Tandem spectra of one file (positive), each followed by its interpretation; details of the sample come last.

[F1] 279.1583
[(95.0851, 5)[C7H11+ (loss of C9H12O4)]  (149.0231, 100)[C8H5O3+ (loss of C8H18O)]  (261.1842, 13)]
ID: [M+H]+ of C16H22O4; a weak lead is Dibutyl phthalate, CCCCOC(=O)c1ccccc1C(=O)OCCCC or something close to it. Likely class: Benzene and substituted derivatives. (p = 0.51). It comes off at 5.9 min.
Candidates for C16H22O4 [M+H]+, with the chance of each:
  Dibutyl phthalate, CCCCOC(=O)c1ccccc1C(=O)OCCCC, p=51%
  Diisobutyl phthalate, CC(C)COC(=O)c1ccccc1C(=O)OCC(C)C, p=7%
  MEHP, CCCCC(CC)COC(=O)c1ccccc1C(=O)O, p=5%
  none of these, p=37%

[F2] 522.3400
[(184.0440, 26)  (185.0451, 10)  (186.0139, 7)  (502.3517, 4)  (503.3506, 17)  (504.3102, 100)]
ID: Candidate ion formulas, none certain: C29H48NO7+, score 0.20. It comes off at 6.9 min.

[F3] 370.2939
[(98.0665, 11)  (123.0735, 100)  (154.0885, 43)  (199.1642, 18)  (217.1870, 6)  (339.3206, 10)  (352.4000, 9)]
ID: Best ion formula, uncertain: C21H40NO4+. A better scan would help confirm this. Some main peaks are unassigned, so the spectrum may be mixed. It comes off at 6.5 min.

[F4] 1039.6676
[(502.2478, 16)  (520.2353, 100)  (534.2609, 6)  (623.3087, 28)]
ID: Best ion formula, uncertain: C52H101N2O14P2+. A better scan would help confirm this. Some main peaks are unassigned, so the spectrum may be mixed. It comes off at 6.8 min.

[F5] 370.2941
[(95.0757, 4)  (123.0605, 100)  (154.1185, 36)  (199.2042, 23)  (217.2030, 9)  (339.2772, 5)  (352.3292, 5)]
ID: Best ion formula, uncertain: C21H40NO4+. A better scan would help confirm this. Some main peaks are unassigned, so the spectrum may be mixed. It comes off at 6.2 min.

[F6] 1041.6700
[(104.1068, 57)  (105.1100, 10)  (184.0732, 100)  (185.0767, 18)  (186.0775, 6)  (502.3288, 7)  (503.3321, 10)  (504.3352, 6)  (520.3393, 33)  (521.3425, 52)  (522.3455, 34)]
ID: Best ion formula, uncertain: C52H101N2O14P2+. What was isolated is the M+2 isotope of that ion. (p = 0.61). It comes off at 6.8 min.

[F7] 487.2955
[(319.1088, 18)[C17H20O4P+ (loss of C12H24)]  (375.1714, 100)[C21H28O4P+ (loss of C8H16)]  (431.2339, 15)[C25H36O4P+ (loss of C4H8)]]
ID: [M+H]+ of C29H43O4P; best candidate, uncertain: CC(C)(C)c1cc2c(c(C(C)(C)C)c1)OP(=O)(O)Oc1c(cc(C(C)(C)C)cc1C(C)(C)C)C2. Likely class: Organic phosphoric acids and derivatives. (p = 0.54). It comes off at 6.0 min.
Candidates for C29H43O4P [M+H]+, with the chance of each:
  CC(C)(C)c1cc2c(c(C(C)(C)C)c1)OP(=O)(O)Oc1c(cc(C(C)(C)C)cc1C(C)(C)C)C2, p=54%
  CC(C)(C)c1ccc2c(C(C)(C)C)c1Cc1c(C(C)(C)C)ccc(c1C(C)(C)C)OP(=O)(O)O2, p=4%
  COP1(=O)Oc2c(cc(C(C)(C)C)cc2C(C)(C)C)-c2cc(C(C)(C)C)cc(C(C)(C)C)c2O1, p=4%
  CC(C)(C)c1cc2c(c(C(C)(C)C)c1)Cc1c(cc(C(C)(C)C)cc1C(C)(C)C)OP(=O)(O)O2, p=4%
  none of these, p=34%

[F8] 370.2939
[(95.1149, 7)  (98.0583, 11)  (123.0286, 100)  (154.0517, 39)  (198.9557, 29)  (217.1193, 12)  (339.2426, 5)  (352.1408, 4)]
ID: Best ion formula, uncertain: C21H40NO4+. A better scan would help confirm this. Some main peaks are unassigned, so the spectrum may be mixed. It comes off at 6.0 min.

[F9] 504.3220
[(319.1088, 6)[C17H20O4P+ (loss of C12H27N)]  (375.1716, 100)[C21H28O4P+ (loss of C8H19N)]  (431.2339, 69)[C25H36O4P+ (loss of C4H11N)]  (487.2967, 22)[C29H44O4P+ (loss of NH3)]]
ID: Best ion formula, uncertain: C29H47NO4P+. (p = 0.59). It comes off at 6.0 min.
Candidates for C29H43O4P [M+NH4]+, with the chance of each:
  CC(C)(C)c1cc2c(c(C(C)(C)C)c1)OP(=O)(O)Oc1c(cc(C(C)(C)C)cc1C(C)(C)C)C2, p=47%
  none of these, p=53%

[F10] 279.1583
[(95.0851, 6)[C7H11+ (loss of C9H12O4)]  (109.1009, 5)[C8H13+ (loss of C8H10O4)]  (123.1165, 5)[C9H15+ (loss of C7H8O4)]  (149.0231, 100)[C8H5O3+ (loss of C8H18O)]]
ID: [M+H]+ of C16H22O4; a weak lead is Dibutyl phthalate, CCCCOC(=O)c1ccccc1C(=O)OCCCC or something close to it. (p = 0.51). It comes off at 6.2 min.
Candidates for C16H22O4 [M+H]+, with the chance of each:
  Dibutyl phthalate, CCCCOC(=O)c1ccccc1C(=O)OCCCC, p=51%
  Diisobutyl phthalate, CC(C)COC(=O)c1ccccc1C(=O)OCC(C)C, p=7%
  MEHP, CCCCC(CC)COC(=O)c1ccccc1C(=O)O, p=5%
  none of these, p=37%

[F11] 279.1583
[(95.0849, 5)[C7H11+ (loss of C9H12O4)]  (149.0231, 100)[C8H5O3+ (loss of C8H18O)]]
ID: [M+H]+ of C16H22O4; a weak lead is Dibutyl phthalate, CCCCOC(=O)c1ccccc1C(=O)OCCCC or something close to it. Likely class: Benzene and substituted derivatives. (p = 0.52). It comes off at 6.3 min.
Candidates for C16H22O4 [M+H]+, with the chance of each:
  Dibutyl phthalate, CCCCOC(=O)c1ccccc1C(=O)OCCCC, p=52%
  Diisobutyl phthalate, CC(C)COC(=O)c1ccccc1C(=O)OCC(C)C, p=7%
  MEHP, CCCCC(CC)COC(=O)c1ccccc1C(=O)O, p=5%
  none of these, p=36%

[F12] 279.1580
[(95.0851, 4)[C7H11+ (loss of C9H12O4)]  (149.0232, 100)[C8H5O3+ (loss of C8H18O)]  (240.1001, 5)]
ID: [M+H]+ of C16H22O4; a weak lead is Dibutyl phthalate, CCCCOC(=O)c1ccccc1C(=O)OCCCC or something close to it. Likely class: Benzene and substituted derivatives. (p = 0.51). It comes off at 6.6 min.
Candidates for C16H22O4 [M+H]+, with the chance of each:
  Dibutyl phthalate, CCCCOC(=O)c1ccccc1C(=O)OCCCC, p=51%
  Diisobutyl phthalate, CC(C)COC(=O)c1ccccc1C(=O)OCC(C)C, p=7%
  MEHP, CCCCC(CC)COC(=O)c1ccccc1C(=O)O, p=5%
  none of these, p=37%

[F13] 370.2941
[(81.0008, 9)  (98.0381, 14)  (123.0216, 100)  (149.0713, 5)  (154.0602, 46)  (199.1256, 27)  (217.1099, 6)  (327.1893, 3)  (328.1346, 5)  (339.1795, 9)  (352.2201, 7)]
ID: Best ion formula, uncertain: C21H40NO4+. A better scan would help confirm this. It comes off at 6.3 min.

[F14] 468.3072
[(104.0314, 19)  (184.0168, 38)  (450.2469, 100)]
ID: Best ion formula, uncertain: C22H47NO7P+. A better scan would help confirm this. Some main peaks are unassigned, so the spectrum may be mixed. It comes off at 6.1 min.

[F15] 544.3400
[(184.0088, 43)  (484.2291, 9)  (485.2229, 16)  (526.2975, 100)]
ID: The ion is C28H51NO7P+. A better scan would help confirm this. Some main peaks are unassigned, so the spectrum may be mixed. It comes off at 6.9 min.

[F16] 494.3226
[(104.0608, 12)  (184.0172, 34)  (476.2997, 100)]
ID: Best ion formula, uncertain: C24H49NO7P+. A better scan would help confirm this. Some main peaks are unassigned, so the spectrum may be mixed. It comes off at 6.5 min.

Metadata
Mass spectrometer: LTQ Velos ETD
Method: LC-MS/MS lipidomics, positive mode
Run type: pooled QC
Title: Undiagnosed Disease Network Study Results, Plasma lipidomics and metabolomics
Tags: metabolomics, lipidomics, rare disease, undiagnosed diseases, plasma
